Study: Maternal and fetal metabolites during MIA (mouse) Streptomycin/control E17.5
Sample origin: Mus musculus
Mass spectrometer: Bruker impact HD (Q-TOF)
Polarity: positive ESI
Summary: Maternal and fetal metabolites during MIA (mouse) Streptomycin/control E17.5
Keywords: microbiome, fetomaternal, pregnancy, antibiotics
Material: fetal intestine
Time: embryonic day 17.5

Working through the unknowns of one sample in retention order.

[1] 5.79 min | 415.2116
* 285.1355 / 211
* 279.0785 / 124
* 267.1261 / 179
* 219.1755 / 146
* 195.9872 / 120
* 135.0799 / 231 C9H11O+
* 119.0861 / 999 C9H11+
* 119.0696 / 146 C5H11O3+
* 107.0872 / 140
* 89.0423 / 124
Interpretation: Likely formula C24H30O6 ([M+H]+, ion C24H31O6+).
Candidates, with the chance of each: Dimethyldibenzylidene sorbitol, Cc1ccc(C2OC3COC(c4ccc(C)c(C)c4)OC3C(C(O)CO)O2)cc1C as [M+H]+, p=23% | CCc1ccc(C2OC3COC(c4ccc(CC)cc4)OC3C(C(O)CO)O2)cc1 as [M+H]+, p=15% | Schizandrin, COc1cc2c(c(OC)c1OC)-c1c(cc(OC)c(OC)c1OC)CC(C)(O)C(C)C2 as [M+H-H2O]+, p=13% | Cc1ccc(C2OC3COC(c4ccc(C)cc4C)OC3C(C(O)CO)O2)c(C)c1 as [M+H]+, p=6% | Cc1ccc(C)c(C2OC3COC(c4cc(C)ccc4C)OC3C(C(O)CO)O2)c1 as [M+H]+, p=5% | none of these, p=38%

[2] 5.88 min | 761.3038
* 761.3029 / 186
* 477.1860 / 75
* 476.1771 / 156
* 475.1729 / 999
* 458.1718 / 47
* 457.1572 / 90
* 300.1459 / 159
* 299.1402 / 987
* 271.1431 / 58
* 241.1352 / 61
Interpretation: [M+H]+ of C39H44N4O12; a weak lead is Bilirubin glucuronide, C=CC1=C(C)C(=Cc2[nH]c(Cc3[nH]c(C=C4NC(=O)C(C)=C4C=C)c(C)c3CCC(=O)O)c(CCC(=O)OC3OC(C(=O)O)C(O)C(O)C3O)c2C)NC1=O or something close to it.

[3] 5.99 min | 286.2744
* 286.2750 / 999 C17H36NO2+ (precursor)
* 269.2680 / 137
* 268.2643 / 670 C17H34NO+ (H2O lost)
* 100.0757 / 30 C5H10NO+
Interpretation: Likely formula C17H35NO2 ([M+H]+, ion C17H36NO2+). A better scan would help confirm this.

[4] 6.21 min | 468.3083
* 468.3094 / 714 C22H47NO7P+ (precursor)
* 450.2895 / 31
* 185.0752 / 115
* 184.0731 / 999 C5H15NO4P+
* 124.9980 / 35
* 86.0954 / 35
Interpretation: Ion formula probably C22H47NO7P+. A better scan would help confirm this.

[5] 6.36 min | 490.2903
* 490.2928 / 999 C22H46NNaO7P+ (precursor)
* 488.2856 / 137
* 487.3311 / 51
* 487.2838 / 217
* 431.2173 / 455 C19H37NaO7P+ (C3H9N lost)
* 321.0084 / 72
* 205.9732 / 62
* 184.0737 / 140
* 146.9820 / 72 C2H5NaO4P+
* 104.1076 / 399 C5H14NO+
Interpretation: Tentatively the lipid LPC 14:0 (C22H46NO7P, [M+Na]+).

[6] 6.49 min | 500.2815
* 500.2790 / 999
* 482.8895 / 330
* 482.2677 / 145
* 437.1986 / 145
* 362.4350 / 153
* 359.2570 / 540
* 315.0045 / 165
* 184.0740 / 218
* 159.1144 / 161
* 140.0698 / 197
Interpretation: No formula scored well. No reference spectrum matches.

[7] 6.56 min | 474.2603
* 474.2610 / 999 C21H42NNaO7P+ (precursor)
* 447.1842 / 118
* 432.2223 / 94
* 431.2183 / 496 C19H37NaO7P+ (C2H5N lost)
* 413.2048 / 73 C19H35NaO6P+ (C2H7NO lost)
* 311.2588 / 257 C19H35O3+
* 195.0087 / 60
* 164.0050 / 62
* 145.9967 / 62
* 120.9678 / 75 C2H2O4P+
Interpretation: Likely the lipid LPE 16:1 (C21H42NO7P, [M+Na]+).

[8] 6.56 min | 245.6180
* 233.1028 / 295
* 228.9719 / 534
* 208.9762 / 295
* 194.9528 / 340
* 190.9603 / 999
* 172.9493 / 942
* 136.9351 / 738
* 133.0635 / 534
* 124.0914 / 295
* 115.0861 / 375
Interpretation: Likely inorganic or metal-containing ion.

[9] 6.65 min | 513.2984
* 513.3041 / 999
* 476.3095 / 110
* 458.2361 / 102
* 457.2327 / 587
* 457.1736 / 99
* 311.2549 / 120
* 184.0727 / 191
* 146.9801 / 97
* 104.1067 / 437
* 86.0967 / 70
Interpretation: Small ions: 104.1067 C5H14NO+, 86.0967 C5H12N+. Often a marker: 104.1067 (choline); isomers are possible. No formula scored well. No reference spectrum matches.

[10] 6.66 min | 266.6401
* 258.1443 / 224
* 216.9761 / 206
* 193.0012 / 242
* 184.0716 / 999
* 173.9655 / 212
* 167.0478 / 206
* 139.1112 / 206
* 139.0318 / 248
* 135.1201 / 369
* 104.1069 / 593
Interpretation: No formula scored well. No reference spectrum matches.

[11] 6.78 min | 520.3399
* 520.3394 / 485 C26H51NO7P+ (precursor)
* 337.2730 / 45 C21H37O3+
* 185.0767 / 34
* 184.0733 / 999 C5H15NO4P+
* 125.0014 / 56
Interpretation: Likely formula C26H50NO7P ([M+H]+, ion C26H51NO7P+). Likely class: Glycerophospholipids.

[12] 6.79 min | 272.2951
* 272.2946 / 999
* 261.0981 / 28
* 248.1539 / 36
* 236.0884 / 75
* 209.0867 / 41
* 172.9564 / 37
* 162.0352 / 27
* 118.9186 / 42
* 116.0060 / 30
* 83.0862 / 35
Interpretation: No formula scored well. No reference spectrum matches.

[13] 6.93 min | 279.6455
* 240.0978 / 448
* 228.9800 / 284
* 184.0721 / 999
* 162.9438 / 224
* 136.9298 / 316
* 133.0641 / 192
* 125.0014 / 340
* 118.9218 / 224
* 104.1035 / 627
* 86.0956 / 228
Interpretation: No formula scored well. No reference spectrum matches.

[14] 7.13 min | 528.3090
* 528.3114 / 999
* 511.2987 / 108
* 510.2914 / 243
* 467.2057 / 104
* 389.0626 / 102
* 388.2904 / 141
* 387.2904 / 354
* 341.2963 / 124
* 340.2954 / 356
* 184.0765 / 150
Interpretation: Ion formula probably C27H47NO7P+.

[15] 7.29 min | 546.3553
* 546.3560 / 999 C28H53NO7P+ (precursor)
* 544.3404 / 173
* 485.2639 / 72
* 339.2905 / 90 C21H39O3+
* 185.0774 / 56
* 184.0741 / 748 C5H15NO4P+
* 146.9820 / 79
* 124.9986 / 78
* 104.1069 / 227 C5H14NO+
* 86.0947 / 77
Interpretation: Likely formula C28H52NO7P ([M+H]+, ion C28H53NO7P+). Likely class: Glycerophospholipids. A better scan would help confirm this.

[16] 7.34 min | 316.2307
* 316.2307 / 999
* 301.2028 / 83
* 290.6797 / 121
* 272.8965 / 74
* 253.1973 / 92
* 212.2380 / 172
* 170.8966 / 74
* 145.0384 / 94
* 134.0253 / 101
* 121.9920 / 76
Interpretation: Ion formula probably C17H34NO2S+.

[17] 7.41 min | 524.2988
* 524.2972 / 156 C24H47NO9P+ (precursor)
* 522.3544 / 814
* 506.2902 / 90
* 340.2933 / 73
* 339.2900 / 324 C21H39O3+
* 258.1081 / 64
* 185.0753 / 59
* 184.0732 / 999 C5H15NO4P+
* 106.0496 / 94 C3H8NO3+
* 104.1070 / 146 C5H14NO+
Interpretation: Tentatively the lipid LPS 18:1 (C24H46NO9P, [M+H]+). A better scan would help confirm this.

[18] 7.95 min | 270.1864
* 270.1847 / 999 C18H24NO+ (precursor)
* 245.1216 / 27
* 222.9771 / 27
* 214.1597 / 376 C15H20N+ (C3H4O lost)
* 214.1175 / 43
* 213.1477 / 34
* 212.1442 / 45 C15H18N+ (C3H6O lost)
* 186.1290 / 40
* 172.1071 / 49
* 119.9903 / 29
Interpretation: Likely formula C18H23NO ([M+H]+, ion C18H24NO+). A better scan would help confirm this.

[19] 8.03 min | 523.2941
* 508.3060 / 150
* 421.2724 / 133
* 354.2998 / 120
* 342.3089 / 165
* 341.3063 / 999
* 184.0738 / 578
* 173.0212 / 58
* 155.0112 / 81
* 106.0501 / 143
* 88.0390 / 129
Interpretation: Small ions: 106.0501 C3H8NO3+, 88.0390 C3H6NO2+. No formula scored well. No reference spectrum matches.

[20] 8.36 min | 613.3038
* 328.1733 / 282
* 327.1701 / 999 C19H23N2O3+
* 299.1393 / 121 C17H19N2O3+
* 285.1625 / 30
* 255.1516 / 42
* 254.1362 / 30
* 241.1370 / 48
* 239.1179 / 61 C15H15N2O+
* 212.1293 / 30
* 184.0726 / 30
Interpretation: Ion formula probably C35H41N4O6+. Likely class: Tetrapyrroles and derivatives.

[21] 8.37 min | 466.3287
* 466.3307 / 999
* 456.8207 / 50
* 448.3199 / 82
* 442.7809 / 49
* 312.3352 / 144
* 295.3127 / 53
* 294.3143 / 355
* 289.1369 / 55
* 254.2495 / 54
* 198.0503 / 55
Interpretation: Composition C23H49NO6P+; not identified further. A better scan would help confirm this.

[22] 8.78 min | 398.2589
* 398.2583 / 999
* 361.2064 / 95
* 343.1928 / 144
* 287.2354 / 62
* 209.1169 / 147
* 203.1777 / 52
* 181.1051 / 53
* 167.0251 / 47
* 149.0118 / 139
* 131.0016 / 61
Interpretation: No formula scored well. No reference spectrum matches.

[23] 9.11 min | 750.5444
* 750.5427 / 215 C43H77NO7P+ (precursor)
* 748.5861 / 44
* 747.5748 / 224
* 747.4910 / 48
* 578.5248 / 49
* 577.5182 / 67 C37H69O4+
* 390.2766 / 63 C20H41NO4P+
* 361.2716 / 91
* 185.0823 / 68
* 184.0748 / 999 C12H10NO+
Interpretation: Likely formula C43H76NO7P ([M+H]+, ion C43H77NO7P+). Likely class: Glycerophospholipids.

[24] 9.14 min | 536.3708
* 519.3696 / 203
* 518.3627 / 155
* 415.0594 / 140
* 395.3526 / 999 C25H47O3+
* 380.2700 / 265
* 372.2687 / 173
* 371.7599 / 181
* 371.2691 / 310
* 184.0752 / 295 C12H10NO+
* 155.0139 / 203
Interpretation: Ion formula probably C27H55NO7P+. Likely class: Glycerophospholipids.

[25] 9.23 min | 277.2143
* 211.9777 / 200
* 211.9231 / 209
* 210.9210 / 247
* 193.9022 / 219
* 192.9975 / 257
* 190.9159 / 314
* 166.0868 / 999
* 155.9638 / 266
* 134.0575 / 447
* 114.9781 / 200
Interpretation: Composition C16H30NaO2+; not identified further. This ion alone may not settle the call. Much of the strong signal is not assigned to this ion.

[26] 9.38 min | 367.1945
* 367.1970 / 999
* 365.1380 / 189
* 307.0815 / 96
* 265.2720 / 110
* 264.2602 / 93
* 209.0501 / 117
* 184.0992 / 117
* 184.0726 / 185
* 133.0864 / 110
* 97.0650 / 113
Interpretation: The ion at 184.0992 would be the monomer if this is a proton-bound dimer. Small ions: 133.0864 C6H13O3+, 97.0650 C6H9O+. Often a marker: 133.0864 (polyethylene glycol unit); isomers are possible. No formula scored well. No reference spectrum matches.

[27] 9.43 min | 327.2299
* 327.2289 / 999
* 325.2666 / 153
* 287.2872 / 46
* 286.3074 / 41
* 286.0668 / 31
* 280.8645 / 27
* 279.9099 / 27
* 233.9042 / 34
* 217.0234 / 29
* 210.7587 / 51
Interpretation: Composition C20H32NaO2+; not identified further. This ion alone may not settle the call.

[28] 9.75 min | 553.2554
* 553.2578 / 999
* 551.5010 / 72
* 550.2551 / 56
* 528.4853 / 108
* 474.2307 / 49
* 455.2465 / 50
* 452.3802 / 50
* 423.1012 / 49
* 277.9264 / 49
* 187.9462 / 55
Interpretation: No formula scored well. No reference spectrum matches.

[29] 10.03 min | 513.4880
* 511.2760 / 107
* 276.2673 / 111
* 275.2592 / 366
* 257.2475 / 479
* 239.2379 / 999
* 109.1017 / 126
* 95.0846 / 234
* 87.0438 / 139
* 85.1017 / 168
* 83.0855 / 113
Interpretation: Composition C32H65O4+; not identified further.

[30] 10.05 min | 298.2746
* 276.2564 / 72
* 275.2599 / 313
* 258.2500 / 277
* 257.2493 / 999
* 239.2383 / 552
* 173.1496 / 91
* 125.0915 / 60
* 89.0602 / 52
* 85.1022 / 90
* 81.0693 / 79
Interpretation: Ion formula probably C18H36NO2+. A better scan would help confirm this.

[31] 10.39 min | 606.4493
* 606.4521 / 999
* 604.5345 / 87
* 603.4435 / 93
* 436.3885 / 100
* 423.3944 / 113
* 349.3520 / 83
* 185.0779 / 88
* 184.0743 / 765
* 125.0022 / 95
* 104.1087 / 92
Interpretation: Composition C32H65NO7P+; not identified further.

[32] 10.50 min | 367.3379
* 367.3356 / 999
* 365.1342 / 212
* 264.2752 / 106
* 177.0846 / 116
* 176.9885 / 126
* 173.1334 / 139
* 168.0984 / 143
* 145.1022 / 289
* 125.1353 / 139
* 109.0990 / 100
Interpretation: No formula scored well. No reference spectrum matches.

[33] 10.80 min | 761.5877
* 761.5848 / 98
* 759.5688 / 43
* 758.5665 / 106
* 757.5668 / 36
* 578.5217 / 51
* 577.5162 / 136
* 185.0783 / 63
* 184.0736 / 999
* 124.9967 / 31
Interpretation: Likely the lipid PC 34:1 (C42H82NO8P, [M+H]+). The selected precursor is its M+1 isotope peak.

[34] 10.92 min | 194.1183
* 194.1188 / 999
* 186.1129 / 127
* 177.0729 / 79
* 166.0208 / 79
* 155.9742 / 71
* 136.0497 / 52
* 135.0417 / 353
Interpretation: Composition C11H16NO2+; not identified further. A better scan would help confirm this.
